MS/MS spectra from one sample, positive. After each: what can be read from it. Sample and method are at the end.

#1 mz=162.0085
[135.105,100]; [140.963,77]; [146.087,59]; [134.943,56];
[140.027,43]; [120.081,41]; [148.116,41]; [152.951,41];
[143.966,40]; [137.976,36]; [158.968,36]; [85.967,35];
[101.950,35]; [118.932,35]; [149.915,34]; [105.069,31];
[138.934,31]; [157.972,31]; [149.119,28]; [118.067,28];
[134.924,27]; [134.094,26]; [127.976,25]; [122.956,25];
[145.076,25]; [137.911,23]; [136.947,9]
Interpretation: Reads as inorganic or metal-containing ion. tR 13.3 min.

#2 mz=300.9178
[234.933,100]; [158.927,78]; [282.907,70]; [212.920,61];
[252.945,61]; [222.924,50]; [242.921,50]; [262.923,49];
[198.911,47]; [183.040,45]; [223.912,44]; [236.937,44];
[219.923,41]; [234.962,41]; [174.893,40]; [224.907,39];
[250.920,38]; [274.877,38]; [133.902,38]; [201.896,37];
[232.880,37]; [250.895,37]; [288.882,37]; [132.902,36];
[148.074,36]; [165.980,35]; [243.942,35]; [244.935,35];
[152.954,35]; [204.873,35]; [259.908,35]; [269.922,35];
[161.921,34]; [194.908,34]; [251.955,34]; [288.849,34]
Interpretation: Reads as inorganic or metal-containing ion. tR 13.4 min.

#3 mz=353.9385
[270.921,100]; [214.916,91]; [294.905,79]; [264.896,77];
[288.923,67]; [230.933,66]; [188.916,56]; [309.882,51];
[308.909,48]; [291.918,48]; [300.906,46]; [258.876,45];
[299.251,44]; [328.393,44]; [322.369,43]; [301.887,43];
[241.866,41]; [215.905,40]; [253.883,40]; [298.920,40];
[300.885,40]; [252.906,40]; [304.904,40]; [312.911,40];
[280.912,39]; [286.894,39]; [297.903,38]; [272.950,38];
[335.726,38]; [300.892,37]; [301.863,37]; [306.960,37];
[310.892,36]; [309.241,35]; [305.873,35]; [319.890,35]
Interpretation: Reads as inorganic or metal-containing ion. tR 13.4 min.

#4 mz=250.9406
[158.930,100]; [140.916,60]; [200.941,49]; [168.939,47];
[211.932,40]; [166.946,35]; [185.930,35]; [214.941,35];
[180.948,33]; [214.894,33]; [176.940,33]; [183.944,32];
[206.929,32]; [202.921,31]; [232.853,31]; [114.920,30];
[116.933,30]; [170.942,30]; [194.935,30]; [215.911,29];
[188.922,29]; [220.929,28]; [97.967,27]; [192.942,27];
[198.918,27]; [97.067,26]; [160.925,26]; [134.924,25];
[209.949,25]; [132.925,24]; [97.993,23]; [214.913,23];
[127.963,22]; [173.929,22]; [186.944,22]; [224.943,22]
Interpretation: Reads as inorganic or metal-containing ion. tR 13.3 min.

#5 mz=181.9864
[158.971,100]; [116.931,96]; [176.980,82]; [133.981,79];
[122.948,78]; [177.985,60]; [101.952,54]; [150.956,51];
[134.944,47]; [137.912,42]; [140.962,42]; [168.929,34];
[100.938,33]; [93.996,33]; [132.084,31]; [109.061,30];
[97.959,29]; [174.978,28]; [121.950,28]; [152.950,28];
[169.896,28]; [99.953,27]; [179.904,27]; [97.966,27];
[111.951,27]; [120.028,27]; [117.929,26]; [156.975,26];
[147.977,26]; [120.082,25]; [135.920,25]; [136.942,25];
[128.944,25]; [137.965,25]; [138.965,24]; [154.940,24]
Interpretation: Reads as inorganic or metal-containing ion. tR 13.5 min.

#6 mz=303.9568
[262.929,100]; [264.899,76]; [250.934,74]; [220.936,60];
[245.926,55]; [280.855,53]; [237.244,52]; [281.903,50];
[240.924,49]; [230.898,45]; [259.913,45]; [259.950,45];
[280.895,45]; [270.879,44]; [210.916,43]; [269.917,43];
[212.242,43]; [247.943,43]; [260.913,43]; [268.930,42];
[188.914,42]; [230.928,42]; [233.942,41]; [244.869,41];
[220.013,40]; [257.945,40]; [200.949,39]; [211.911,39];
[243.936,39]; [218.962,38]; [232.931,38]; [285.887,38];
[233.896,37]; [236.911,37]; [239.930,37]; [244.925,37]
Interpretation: Reads as inorganic or metal-containing ion. tR 13.3 min.

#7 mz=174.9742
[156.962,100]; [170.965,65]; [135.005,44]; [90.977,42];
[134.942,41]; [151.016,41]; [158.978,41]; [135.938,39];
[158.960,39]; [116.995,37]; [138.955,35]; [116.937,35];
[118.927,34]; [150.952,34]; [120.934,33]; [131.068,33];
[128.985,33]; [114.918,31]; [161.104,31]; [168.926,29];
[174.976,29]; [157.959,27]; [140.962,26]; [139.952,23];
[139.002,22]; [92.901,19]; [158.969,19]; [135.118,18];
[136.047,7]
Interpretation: Reads as inorganic or metal-containing ion. tR 13.5 min.

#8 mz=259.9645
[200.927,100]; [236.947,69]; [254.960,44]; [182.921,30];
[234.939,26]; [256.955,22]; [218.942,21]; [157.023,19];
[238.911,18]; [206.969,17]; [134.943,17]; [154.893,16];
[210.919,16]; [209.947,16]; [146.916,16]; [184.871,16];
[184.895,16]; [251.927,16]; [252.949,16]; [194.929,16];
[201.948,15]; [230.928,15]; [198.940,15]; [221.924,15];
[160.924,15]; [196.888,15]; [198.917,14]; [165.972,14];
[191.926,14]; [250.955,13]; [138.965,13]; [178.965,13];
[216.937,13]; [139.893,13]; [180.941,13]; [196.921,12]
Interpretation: Reads as inorganic or metal-containing ion. tR 13.5 min.

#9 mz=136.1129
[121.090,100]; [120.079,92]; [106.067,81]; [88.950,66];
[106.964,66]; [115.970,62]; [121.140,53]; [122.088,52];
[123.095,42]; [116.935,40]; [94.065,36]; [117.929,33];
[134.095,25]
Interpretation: Mass differences fit C3H6 to 94.065. Ion formula C9H14N+; adduct and structure open. Some main peaks are unassigned, so the spectrum may be mixed. tR 13.4 min.

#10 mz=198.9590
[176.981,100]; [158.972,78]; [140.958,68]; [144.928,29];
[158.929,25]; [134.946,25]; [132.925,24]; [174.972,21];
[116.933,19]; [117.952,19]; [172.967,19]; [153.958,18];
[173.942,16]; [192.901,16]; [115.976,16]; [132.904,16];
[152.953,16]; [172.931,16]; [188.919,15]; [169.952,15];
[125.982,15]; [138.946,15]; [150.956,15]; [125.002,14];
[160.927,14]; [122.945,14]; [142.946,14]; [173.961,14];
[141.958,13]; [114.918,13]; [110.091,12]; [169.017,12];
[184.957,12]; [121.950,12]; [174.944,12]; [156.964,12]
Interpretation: Reads as inorganic or metal-containing ion. tR 13.4 min.

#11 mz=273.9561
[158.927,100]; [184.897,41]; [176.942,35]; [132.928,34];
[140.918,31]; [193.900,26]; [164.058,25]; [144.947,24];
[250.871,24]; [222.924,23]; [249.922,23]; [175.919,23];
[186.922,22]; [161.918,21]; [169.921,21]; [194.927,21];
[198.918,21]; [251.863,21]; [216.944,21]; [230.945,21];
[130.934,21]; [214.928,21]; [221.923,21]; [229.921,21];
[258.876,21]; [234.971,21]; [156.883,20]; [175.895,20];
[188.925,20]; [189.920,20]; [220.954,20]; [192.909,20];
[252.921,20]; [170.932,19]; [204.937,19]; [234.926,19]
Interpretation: Reads as inorganic or metal-containing ion. tR 13.3 min.

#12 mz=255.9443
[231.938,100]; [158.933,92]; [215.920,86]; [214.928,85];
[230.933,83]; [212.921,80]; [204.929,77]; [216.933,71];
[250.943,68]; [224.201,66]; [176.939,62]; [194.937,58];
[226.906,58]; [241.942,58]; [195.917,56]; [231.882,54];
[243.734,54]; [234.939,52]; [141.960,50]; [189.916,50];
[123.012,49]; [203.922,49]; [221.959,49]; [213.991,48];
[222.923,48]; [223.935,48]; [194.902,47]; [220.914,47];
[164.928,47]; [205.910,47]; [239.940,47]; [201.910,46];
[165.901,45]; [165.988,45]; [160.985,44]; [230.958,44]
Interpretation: Reads as inorganic or metal-containing ion. tR 13.4 min.

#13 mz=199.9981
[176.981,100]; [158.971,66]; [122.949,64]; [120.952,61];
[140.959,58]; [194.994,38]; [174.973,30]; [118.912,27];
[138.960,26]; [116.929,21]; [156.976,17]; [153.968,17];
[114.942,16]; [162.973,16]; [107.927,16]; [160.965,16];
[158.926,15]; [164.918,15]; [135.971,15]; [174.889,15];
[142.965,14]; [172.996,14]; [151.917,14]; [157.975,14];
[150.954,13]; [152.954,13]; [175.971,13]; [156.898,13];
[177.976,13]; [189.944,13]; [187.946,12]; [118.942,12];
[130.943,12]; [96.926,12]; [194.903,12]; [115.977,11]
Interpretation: Reads as inorganic or metal-containing ion. tR 13.4 min.

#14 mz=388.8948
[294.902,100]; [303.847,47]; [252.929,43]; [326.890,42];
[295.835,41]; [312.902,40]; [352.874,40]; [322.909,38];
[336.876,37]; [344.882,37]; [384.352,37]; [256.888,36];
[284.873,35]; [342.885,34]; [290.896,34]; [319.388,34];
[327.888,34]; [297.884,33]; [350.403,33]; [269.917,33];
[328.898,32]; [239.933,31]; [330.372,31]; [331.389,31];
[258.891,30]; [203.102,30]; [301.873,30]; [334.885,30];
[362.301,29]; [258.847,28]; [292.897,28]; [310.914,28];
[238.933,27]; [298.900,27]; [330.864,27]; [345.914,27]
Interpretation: Reads as inorganic or metal-containing ion. tR 13.5 min.

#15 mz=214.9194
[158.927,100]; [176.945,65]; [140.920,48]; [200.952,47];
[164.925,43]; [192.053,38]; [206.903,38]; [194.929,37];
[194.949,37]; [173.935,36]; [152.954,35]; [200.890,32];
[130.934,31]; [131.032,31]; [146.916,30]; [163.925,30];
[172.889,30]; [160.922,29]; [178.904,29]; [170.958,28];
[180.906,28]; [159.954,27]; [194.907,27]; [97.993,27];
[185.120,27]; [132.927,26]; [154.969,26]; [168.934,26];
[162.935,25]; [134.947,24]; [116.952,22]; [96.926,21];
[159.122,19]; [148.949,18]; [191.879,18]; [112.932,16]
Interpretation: Reads as inorganic or metal-containing ion. tR 13.3 min.

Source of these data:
Organism or sample type: Homo sapiens
Mass spectrometer: maXis
Preparation in this study: Mucus samples analysed by UPLC-MS/MS on a maXis QTOF instrument.
Material: lung mucus (sputum)
Dataset: CF sinusitis samples
Keywords: cystic fibrosis, sinusitis, sputum
MassIVE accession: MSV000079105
